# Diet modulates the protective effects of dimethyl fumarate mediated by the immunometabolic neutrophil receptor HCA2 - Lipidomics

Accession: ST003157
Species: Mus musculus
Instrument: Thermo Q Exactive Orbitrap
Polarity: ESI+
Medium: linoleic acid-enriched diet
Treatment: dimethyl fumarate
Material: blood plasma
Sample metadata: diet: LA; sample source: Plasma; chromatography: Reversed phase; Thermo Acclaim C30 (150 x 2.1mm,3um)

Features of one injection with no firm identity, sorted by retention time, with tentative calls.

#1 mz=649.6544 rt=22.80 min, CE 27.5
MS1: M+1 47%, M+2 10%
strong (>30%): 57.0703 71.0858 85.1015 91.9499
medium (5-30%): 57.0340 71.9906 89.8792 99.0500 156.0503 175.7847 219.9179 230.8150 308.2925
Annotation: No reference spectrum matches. Candidate ion formulas, none certain: C43H85O3+, score 0.16. By mass alone: 85.1015 C6H13+, 71.0858 C5H11+, 57.0703 C4H9+, 57.0340 C3H5O+.

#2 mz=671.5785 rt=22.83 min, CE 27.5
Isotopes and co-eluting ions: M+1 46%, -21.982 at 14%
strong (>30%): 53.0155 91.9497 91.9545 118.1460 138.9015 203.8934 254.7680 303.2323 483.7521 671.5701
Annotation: Reads as inorganic or metal-containing ion. Estimated probability 0.65.

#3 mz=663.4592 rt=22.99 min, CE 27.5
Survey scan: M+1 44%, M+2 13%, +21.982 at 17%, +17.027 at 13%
strong (>30%): 495.2683 [C30H40O4P+] 551.3280 [C34H48O4P+]
medium (5-30%): 54.0426 85.9115 91.9529 154.1739 175.8129 439.2023 [C26H32O4P+] 485.9597 511.1125 544.5178 563.9223 607.3891 [C38H56O4P+]
Annotation: [M+H]+ of C42H63O4P; best candidate, uncertain: Tris(2,4-di-tert-butylphenyl)phosphate, CC(C)(C)c1ccc(OP(=O)(Oc2ccc(C(C)(C)C)cc2C(C)(C)C)Oc2ccc(C(C)(C)C)cc2C(C)(C)C)c(C(C)(C)C)c1. A better scan would help confirm this. Estimated probability 0.64.
Possible structures for C42H63O4P [M+H]+ (probability): Tris(2,4-di-tert-butylphenyl)phosphate, CC(C)(C)c1ccc(OP(=O)(Oc2ccc(C(C)(C)C)cc2C(C)(C)C)Oc2ccc(C(C)(C)C)cc2C(C)(C)C)c(C(C)(C)C)c1 (64%) | tris(3,5-ditert-butylphenyl) phosphate, CC(C)(C)c1cc(OP(=O)(Oc2cc(C(C)(C)C)cc(C(C)(C)C)c2)Oc2cc(C(C)(C)C)cc(C(C)(C)C)c2)cc(C(C)(C)C)c1 (6%) | other (30%)

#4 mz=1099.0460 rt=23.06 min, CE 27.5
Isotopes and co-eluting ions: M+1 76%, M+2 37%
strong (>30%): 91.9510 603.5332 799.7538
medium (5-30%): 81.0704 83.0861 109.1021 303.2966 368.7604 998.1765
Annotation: Ion formula probably C71H136NO6+. A better scan would help confirm this. Some main peaks are unassigned, so the spectrum may be mixed.

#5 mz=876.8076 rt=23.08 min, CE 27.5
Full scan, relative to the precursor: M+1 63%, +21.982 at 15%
strong (>30%): 91.9499 109.1015 [C8H13+] 577.5233 [C37H69O4+] 603.5319 [C39H71O4+]
medium (5-30%): 71.0856 [C5H11+] 81.0701 [C6H9+] 83.0860 [C6H11+] 103.0459 364.1169 463.1175 750.8771
Annotation: Ion formula probably C55H106NO6+.

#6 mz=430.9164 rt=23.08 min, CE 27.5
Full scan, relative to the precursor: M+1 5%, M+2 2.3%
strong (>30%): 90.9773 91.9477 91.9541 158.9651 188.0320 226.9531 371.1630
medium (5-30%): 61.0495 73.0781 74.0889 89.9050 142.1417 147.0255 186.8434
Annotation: Reads as inorganic or metal-containing ion. Estimated probability 0.80.

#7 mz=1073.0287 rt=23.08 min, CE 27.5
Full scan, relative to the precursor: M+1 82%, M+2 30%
strong (>30%): 81.0702 [C6H9+] 83.0859 [C6H11+] 91.9486 91.9548 95.0858 [C7H11+] 97.1015 [C7H13+] 109.1017 [C8H13+] 257.0885 265.2539 [C18H33O+] 549.4865 577.5160 773.7330 799.7469
medium (5-30%): 160.9330 207.1603 [C10H23O4+] 322.9781
Annotation: The ion is C69H134NO6+. Likely class: Glycerolipids. A better scan would help confirm this. Estimated probability 0.96.

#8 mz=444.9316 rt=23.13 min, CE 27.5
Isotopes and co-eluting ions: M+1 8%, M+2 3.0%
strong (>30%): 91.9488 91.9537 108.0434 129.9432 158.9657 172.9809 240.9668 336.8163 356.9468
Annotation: Reads as inorganic or metal-containing ion. Estimated probability 0.65.

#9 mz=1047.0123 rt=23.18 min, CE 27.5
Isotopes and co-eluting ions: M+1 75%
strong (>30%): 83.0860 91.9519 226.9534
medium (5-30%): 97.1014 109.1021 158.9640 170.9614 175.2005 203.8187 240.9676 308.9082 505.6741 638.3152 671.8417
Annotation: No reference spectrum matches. Formula: undetermined. By mass alone: 109.1021 C8H13+, 97.1014 C7H13+, 83.0860 C6H11+.

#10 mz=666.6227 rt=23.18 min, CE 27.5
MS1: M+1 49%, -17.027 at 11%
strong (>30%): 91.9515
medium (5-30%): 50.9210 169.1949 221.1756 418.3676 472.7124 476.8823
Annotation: Reads as inorganic or metal-containing ion. Estimated probability 0.65.

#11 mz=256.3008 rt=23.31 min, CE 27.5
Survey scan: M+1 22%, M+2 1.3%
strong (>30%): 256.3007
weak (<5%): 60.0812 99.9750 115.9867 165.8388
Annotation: Ion formula probably C17H38N+.

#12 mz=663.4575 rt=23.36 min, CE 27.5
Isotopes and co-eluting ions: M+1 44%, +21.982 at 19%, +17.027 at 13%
strong (>30%): 495.2683 [C30H40O4P+] 551.3261 [C34H48O4P+]
medium (5-30%): 61.0776 86.9044 91.9481 91.9533 115.9668 128.0807 333.2198 439.2049 [C26H32O4P+] 506.8402
Annotation: [M+H]+ of C42H63O4P; probably Tris(2,4-di-tert-butylphenyl)phosphate, CC(C)(C)c1ccc(OP(=O)(Oc2ccc(C(C)(C)C)cc2C(C)(C)C)Oc2ccc(C(C)(C)C)cc2C(C)(C)C)c(C(C)(C)C)c1 or a near isomer. Estimated probability 0.81.
Possible structures for C42H63O4P [M+H]+ (probability): Tris(2,4-di-tert-butylphenyl)phosphate, CC(C)(C)c1ccc(OP(=O)(Oc2ccc(C(C)(C)C)cc2C(C)(C)C)Oc2ccc(C(C)(C)C)cc2C(C)(C)C)c(C(C)(C)C)c1 (33%) | tris(3,5-ditert-butylphenyl) phosphate, CC(C)(C)c1cc(OP(=O)(Oc2cc(C(C)(C)C)cc(C(C)(C)C)c2)Oc2cc(C(C)(C)C)cc(C(C)(C)C)c2)cc(C(C)(C)C)c1 (7%) | other (60%)

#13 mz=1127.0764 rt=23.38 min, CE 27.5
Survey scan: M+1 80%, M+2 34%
strong (>30%): 83.0859 [C6H11+] 91.9484 91.9546 95.0861 [C7H11+] 603.5370 827.7874 [C55H103O4+]
medium (5-30%): 81.0701 [C6H9+] 109.1019 [C8H13+] 121.1022 [C9H13+] 182.0100 [C7H4NO5+] 189.1329 196.9650 410.2124 518.4460 [C29H60NO6+] 779.6872
Annotation: C73H140NO6+; most likely C73H136O6 as [M+NH4]+. No structure assigned. Likely class: Glycerolipids. A better scan would help confirm this. Estimated probability 0.92.

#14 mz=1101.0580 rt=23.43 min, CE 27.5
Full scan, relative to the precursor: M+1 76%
strong (>30%): 81.0701 [C6H9+] 91.9531 95.0861 [C7H11+] 577.5194 801.7664 [C53H101O4+] 827.7853 [C55H103O4+]
medium (5-30%): 83.0857 [C6H11+] 89.8623 123.1166 [C9H15+] 292.9754 597.1674 660.6035
Annotation: The ion is C71H138NO6+. Likely class: Glycerolipids. Estimated probability 1.00.

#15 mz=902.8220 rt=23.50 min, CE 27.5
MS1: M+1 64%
strong (>30%): 91.9507 603.5383 [C39H71O4+]
medium (5-30%): 69.0702 [C5H9+] 83.0856 [C6H11+] 299.9463 704.7123 793.9276
Annotation: C57H108NO6+; most likely C57H104O6 as [M+NH4]+. No structure assigned. Likely class: Glycerolipids. A better scan would help confirm this. Estimated probability 0.92.
